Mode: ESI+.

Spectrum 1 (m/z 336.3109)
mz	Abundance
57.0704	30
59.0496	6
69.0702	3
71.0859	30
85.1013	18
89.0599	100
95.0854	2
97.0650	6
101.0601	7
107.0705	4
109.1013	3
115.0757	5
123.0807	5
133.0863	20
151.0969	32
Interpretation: Likely Triethylene Glycol Monododecyl Ether, CCCCCCCCCCCCOCCOCCOCCO or a close isomer (C18H38O4, [M+NH4]+). Elutes at 392 s.
Possible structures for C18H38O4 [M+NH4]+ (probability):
  77% Triethylene Glycol Monododecyl Ether, CCCCCCCCCCCCOCCOCCOCCO
  3% 2-[2-[2-(10-methylundecoxy)ethoxy]ethoxy]ethanol, CC(C)CCCCCCCCCOCCOCCOCCO
  20% other
Fragment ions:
  151.0969 = C6H15O4+
  115.0757 = C6H11O2+
  107.0705 = C4H11O3+
  101.0601 = C5H9O2+
  97.0650 = C6H9O+
  85.1013 = C6H13+
  71.0859 = C5H11+
  59.0496 = C3H7O+
  57.0704 = C4H9+

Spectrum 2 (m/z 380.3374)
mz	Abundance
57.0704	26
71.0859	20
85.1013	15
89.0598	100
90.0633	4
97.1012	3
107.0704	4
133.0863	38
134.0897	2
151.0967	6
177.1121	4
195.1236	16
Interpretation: Likely 3,6,9,12-Tetraoxatetracosan-1-ol, CCCCCCCCCCCCOCCOCCOCCOCCO or a close isomer (C20H42O5, [M+NH4]+). Elutes at 392 s.
Possible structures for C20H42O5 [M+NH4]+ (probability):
  81% 3,6,9,12-Tetraoxatetracosan-1-ol, CCCCCCCCCCCCOCCOCCOCCOCCO
  5% 2-[2-[2-[2-(5-methylundecoxy)ethoxy]ethoxy]ethoxy]ethanol, CCCCCCC(C)CCCCOCCOCCOCCOCCO
  14% other
Fragment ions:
  195.1236 = C8H19O5+
  151.0967 = C6H15O4+
  85.1013 = C6H13+
  71.0859 = C5H11+
  57.0704 = C4H9+

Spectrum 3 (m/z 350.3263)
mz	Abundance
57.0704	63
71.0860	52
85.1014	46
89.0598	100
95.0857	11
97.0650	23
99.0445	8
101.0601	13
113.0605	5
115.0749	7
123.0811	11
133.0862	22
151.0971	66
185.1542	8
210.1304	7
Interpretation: Tentatively 2-[2-(2-tridecoxyethoxy)ethoxy]ethanol, CCCCCCCCCCCCCOCCOCCOCCO or a related isomer (C19H40O4, [M+NH4]+). Elutes at 393 s.
Possible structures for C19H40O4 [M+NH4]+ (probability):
  56% 2-[2-(2-tridecoxyethoxy)ethoxy]ethanol, CCCCCCCCCCCCCOCCOCCOCCO
  7% 2-[2-[2-(11-methyldodecoxy)ethoxy]ethoxy]ethanol, CC(C)CCCCCCCCCCOCCOCCOCCO
  37% other
Fragment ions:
  185.1542 = C11H21O2+
  151.0971 = C6H15O4+
  115.0749 = C6H11O2+
  113.0605 = C6H9O2+
  101.0601 = C5H9O2+
  99.0445 = C5H7O2+
  97.0650 = C6H9O+
  95.0857 = C7H11+
  85.1014 = C6H13+
  71.0860 = C5H11+
  57.0704 = C4H9+

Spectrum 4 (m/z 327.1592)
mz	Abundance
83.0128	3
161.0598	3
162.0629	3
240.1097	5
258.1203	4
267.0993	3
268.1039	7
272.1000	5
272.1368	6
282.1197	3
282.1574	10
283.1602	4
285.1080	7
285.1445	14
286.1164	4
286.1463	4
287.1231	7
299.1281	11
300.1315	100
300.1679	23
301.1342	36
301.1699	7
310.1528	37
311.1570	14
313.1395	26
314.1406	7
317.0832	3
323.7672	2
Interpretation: Reads as metal adduct ion. Elutes at 406 s.

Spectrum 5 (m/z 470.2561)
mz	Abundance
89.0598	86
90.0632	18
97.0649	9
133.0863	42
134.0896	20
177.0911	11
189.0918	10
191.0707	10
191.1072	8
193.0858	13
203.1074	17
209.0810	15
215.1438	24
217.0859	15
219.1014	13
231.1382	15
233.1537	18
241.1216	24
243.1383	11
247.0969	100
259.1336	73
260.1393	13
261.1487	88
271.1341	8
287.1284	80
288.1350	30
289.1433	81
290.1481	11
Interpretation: Tentative composition C27H36NO6+. A better scan would help confirm this. Elutes at 386 s.
Fragment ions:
  289.1433 = C17H21O4+
  287.1284 = C17H19O4+
  271.1341 = C17H19O3+
  261.1487 = C16H21O3+
  259.1336 = C16H19O3+
  247.0969 = C14H15O4+
  243.1383 = C16H19O2+
  233.1537 = C15H21O2+
  231.1382 = C15H19O2+
  219.1014 = C13H15O3+
  217.0859 = C13H13O3+
  215.1438 = C15H19O+
  209.0810 = C11H13O4+
  203.1074 = C13H15O2+
  193.0858 = C11H13O3+
  191.1072 = C12H15O2+
  191.0707 = C11H11O3+
  189.0918 = C12H13O2+
  177.0911 = C11H13O2+
  97.0649 = C6H9O+

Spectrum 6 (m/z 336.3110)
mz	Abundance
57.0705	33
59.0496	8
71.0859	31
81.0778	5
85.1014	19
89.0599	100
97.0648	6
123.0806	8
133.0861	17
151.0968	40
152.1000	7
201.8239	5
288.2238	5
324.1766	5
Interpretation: Likely Triethylene Glycol Monododecyl Ether, CCCCCCCCCCCCOCCOCCOCCO or a close isomer (C18H38O4, [M+NH4]+). Elutes at 393 s.
Possible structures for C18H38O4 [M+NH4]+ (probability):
  77% Triethylene Glycol Monododecyl Ether, CCCCCCCCCCCCOCCOCCOCCO
  3% 2-[2-[2-(10-methylundecoxy)ethoxy]ethoxy]ethanol, CC(C)CCCCCCCCCOCCOCCOCCO
  20% other
Fragment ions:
  151.0968 = C6H15O4+
  97.0648 = C6H9O+
  85.1014 = C6H13+
  71.0859 = C5H11+
  59.0496 = C3H7O+
  57.0705 = C4H9+

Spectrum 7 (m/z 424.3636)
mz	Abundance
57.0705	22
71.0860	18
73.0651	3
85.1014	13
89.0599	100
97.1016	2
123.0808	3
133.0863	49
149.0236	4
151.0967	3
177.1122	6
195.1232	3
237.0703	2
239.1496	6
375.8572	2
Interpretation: Tentatively Laureth-5, CCCCCCCCCCCCOCCOCCOCCOCCOCCO or a related isomer (C22H46O6, [M+NH4]+). Class: Organooxygen compounds. Elutes at 392 s.
Possible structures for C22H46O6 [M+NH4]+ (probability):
  68% Laureth-5, CCCCCCCCCCCCOCCOCCOCCOCCOCCO
  7% CCCCCC(C)CCCCCOCCOCCOCCOCCOCCO
  6% CCCCCCCCC(C)CCOCCOCCOCCOCCOCCO
  3% CCCCCCC(C)CCCCOCCOCCOCCOCCOCCO
  16% other
Fragment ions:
  239.1496 = C10H23O6+
  85.1014 = C6H13+
  71.0860 = C5H11+
  57.0705 = C4H9+

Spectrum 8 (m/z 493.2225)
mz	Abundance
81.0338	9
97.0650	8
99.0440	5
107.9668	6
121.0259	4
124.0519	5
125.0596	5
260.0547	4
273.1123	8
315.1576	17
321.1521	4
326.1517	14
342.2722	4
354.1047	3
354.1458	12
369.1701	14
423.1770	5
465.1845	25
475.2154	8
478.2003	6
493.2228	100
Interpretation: Tentative composition C29H33O7+. Elutes at 402 s.

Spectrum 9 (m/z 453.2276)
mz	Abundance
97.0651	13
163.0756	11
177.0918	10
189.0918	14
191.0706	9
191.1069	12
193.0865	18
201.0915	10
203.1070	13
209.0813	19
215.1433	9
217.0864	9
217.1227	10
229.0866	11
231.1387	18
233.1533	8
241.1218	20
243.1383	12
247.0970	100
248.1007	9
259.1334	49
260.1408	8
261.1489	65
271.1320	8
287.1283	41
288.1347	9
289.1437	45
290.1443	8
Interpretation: Tentative composition C27H33O6+. Elutes at 390 s.
Fragment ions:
  289.1437 = C17H21O4+
  287.1283 = C17H19O4+
  261.1489 = C16H21O3+
  259.1334 = C16H19O3+
  247.0970 = C14H15O4+
  243.1383 = C16H19O2+
  233.1533 = C15H21O2+
  231.1387 = C15H19O2+
  229.0866 = C14H13O3+
  217.1227 = C14H17O2+
  217.0864 = C13H13O3+
  215.1433 = C15H19O+
  209.0813 = C11H13O4+
  203.1070 = C13H15O2+
  201.0915 = C13H13O2+
  193.0865 = C11H13O3+
  191.1069 = C12H15O2+
  191.0706 = C11H11O3+
  189.0918 = C12H13O2+
  177.0918 = C11H13O2+
  163.0756 = C10H11O2+
  97.0651 = C6H9O+

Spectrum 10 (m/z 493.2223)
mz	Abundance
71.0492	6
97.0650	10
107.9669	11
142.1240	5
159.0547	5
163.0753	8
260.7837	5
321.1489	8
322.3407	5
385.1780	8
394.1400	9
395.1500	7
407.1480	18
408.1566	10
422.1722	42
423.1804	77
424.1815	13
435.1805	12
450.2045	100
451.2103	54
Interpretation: Small ions: 97.0650 C6H9O+, 71.0492 C4H7O+. Formula: undetermined. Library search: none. Elutes at 394 s.

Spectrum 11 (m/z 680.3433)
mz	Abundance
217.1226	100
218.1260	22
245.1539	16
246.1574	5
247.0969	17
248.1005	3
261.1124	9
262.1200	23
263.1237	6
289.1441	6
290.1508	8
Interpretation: Tentative composition C38H50NO10+. A better scan would help confirm this. Elutes at 388 s.
Fragment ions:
  289.1441 = C17H21O4+
  262.1200 = C15H18O4+•
  261.1124 = C15H17O4+
  247.0969 = C14H15O4+
  245.1539 = C16H21O2+
  217.1226 = C14H17O2+

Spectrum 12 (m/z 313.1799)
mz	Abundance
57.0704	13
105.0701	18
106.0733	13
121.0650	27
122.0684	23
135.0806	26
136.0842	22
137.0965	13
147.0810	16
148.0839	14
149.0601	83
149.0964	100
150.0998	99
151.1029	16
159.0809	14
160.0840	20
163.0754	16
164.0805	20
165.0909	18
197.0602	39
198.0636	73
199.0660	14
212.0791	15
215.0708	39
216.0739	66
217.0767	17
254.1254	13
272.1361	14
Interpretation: Tentative composition C20H25O3+. Some main peaks are unassigned, so the spectrum may be mixed. Elutes at 404 s.

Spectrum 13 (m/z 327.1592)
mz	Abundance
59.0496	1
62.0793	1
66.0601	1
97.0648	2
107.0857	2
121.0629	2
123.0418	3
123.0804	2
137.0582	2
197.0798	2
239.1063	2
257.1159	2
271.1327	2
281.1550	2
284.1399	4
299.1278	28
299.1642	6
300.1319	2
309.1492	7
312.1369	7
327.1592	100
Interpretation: C20H23O4+; most likely C20H22O4 as [M+H]+. No structure assigned. Elutes at 402 s.
Possible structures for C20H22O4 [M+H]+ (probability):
  10% Uncinatone, CC1=C(C)C2=CC(=O)c3c(O)c4c(c(O)c3C2(C)CC1)OC(C)C4
  90% other
Fragment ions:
  327.1592 = precursor
  312.1369 = C19H20O4+•
  309.1492 = C20H21O3+
  299.1642 = C19H23O3+
  299.1278 = C18H19O4+
  281.1550 = C19H21O2+
  271.1327 = C17H19O3+
  239.1063 = C16H15O2+
  107.0857 = C8H11+
  97.0648 = C6H9O+
  59.0496 = C3H7O+

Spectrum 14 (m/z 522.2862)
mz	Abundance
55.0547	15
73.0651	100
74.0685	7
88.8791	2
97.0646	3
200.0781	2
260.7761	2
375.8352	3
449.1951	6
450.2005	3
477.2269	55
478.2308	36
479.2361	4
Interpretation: Small ions: 73.0651 C4H9O+, 55.0547 C4H7+. Formula: undetermined. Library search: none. Elutes at 405 s.

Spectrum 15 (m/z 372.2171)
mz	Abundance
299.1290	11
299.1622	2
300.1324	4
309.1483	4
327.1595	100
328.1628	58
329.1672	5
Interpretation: Tentative composition C22H30NO4+. Elutes at 406 s.
Fragment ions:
  327.1595 = C20H23O4+
  299.1290 = C18H19O4+

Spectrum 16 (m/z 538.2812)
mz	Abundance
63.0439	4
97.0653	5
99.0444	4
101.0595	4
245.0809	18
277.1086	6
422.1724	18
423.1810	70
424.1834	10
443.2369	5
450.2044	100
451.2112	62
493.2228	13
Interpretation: Mass differences fit C2H7N to 493.2228. Ranked ion formulas (unconfirmed): C31H40NO7+ (90% of fragment height). The first would be C31H39NO7 as [M+H]+. If C31H40NO7+: assigned ions: 493.2228 C29H33O7+, 451.2112 C27H31O6+, 423.1810 C25H27O6+, 277.1086 C15H17O5+, 245.0809 C14H13O4+, 101.0595 C5H9O2+, 99.0444 C5H7O2+, 97.0653 C6H9O+. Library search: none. Elutes at 394 s.

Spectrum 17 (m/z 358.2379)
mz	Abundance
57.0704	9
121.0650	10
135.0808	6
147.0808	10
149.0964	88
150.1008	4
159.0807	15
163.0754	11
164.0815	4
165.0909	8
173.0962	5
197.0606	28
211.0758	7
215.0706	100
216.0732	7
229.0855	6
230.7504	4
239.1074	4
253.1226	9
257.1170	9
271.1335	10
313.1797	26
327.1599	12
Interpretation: Tentative composition C22H32NO3+. Elutes at 404 s.
Fragment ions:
  313.1797 = C20H25O3+
  271.1335 = C17H19O3+
  257.1170 = C16H17O3+
  229.0855 = C14H13O3+
  215.0706 = C13H11O3+
  173.0962 = C12H13O+
  165.0909 = C10H13O2+
  163.0754 = C10H11O2+
  159.0807 = C11H11O+
  149.0964 = C10H13O+
  147.0808 = C10H11O+
  135.0808 = C9H11O+
  121.0650 = C8H9O+
  57.0704 = C4H9+

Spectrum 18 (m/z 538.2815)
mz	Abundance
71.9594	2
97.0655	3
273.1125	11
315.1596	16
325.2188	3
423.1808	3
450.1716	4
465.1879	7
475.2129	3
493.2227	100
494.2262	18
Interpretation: Ranked ion formulas (unconfirmed): C31H40NO7+ (65% of fragment height). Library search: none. Elutes at 402 s.

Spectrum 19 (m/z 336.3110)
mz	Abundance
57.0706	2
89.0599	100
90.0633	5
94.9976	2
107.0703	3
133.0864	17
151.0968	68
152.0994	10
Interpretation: Likely Triethylene Glycol Monododecyl Ether, CCCCCCCCCCCCOCCOCCOCCO or a close isomer (C18H38O4, [M+NH4]+). Elutes at 386 s.
Possible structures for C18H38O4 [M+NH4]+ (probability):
  78% Triethylene Glycol Monododecyl Ether, CCCCCCCCCCCCOCCOCCOCCO
  5% 2-[2-(2-dodecan-2-yloxyethoxy)ethoxy]ethanol, CCCCCCCCCCC(C)OCCOCCOCCO
  4% 2-[2-(2-dodecan-3-yloxyethoxy)ethoxy]ethanol, CCCCCCCCCC(CC)OCCOCCOCCO
  13% other
Fragment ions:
  151.0968 = C6H15O4+

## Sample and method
Organism or sample type: Homo sapiens
Instrument: Q Exactive
Preparation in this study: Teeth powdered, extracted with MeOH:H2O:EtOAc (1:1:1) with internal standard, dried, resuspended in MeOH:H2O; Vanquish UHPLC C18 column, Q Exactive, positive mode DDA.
Treatment: peroxymonosulfate bleaching
Method: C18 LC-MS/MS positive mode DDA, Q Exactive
Material: tooth crown (enamel and dentin)
Project: phase 3 300 human teeth samples
Tags: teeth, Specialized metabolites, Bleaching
